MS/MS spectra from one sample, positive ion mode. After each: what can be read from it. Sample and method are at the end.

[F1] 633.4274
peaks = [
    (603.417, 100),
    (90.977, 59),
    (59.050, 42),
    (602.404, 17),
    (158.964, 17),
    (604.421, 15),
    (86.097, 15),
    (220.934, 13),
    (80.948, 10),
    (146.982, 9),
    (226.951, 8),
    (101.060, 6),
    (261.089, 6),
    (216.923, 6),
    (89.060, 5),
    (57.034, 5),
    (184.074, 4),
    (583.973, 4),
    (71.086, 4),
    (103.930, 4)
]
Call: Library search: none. Formula: undetermined. By mass alone: 101.060 C5H9O2+, 86.097 C5H12N+. RT = 70.4 min

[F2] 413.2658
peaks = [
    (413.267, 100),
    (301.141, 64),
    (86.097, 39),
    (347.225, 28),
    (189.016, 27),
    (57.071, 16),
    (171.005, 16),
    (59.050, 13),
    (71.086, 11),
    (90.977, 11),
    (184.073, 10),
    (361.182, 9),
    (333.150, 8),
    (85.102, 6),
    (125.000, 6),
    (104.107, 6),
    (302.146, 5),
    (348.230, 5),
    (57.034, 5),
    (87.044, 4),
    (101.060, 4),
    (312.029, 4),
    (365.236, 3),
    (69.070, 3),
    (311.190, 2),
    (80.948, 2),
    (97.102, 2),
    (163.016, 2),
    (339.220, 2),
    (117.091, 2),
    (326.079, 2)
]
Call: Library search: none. Formula: undetermined. By mass alone: 104.107 C5H14NO+, 101.060 C5H9O2+, 87.044 C4H7O2+, 86.097 C5H12N+, 85.102 C6H13+, 71.086 C5H11+, 57.034 C3H5O+. RT = 70.5 min

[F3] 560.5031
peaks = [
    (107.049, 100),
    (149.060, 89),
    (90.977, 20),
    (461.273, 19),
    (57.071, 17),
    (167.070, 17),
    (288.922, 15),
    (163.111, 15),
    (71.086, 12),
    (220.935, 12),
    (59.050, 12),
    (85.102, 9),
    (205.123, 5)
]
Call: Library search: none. Formula: undetermined. By mass alone: 107.049 C7H7O+, 85.102 C6H13+, 71.086 C5H11+. RT = 70.5 min

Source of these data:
Source: Bathymodiolus gladius
Mass spectrometer: Q Exactive
Preparation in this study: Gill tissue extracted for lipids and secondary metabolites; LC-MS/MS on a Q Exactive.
Run details: material: gill tissue
Study: Bathymodiolus comp
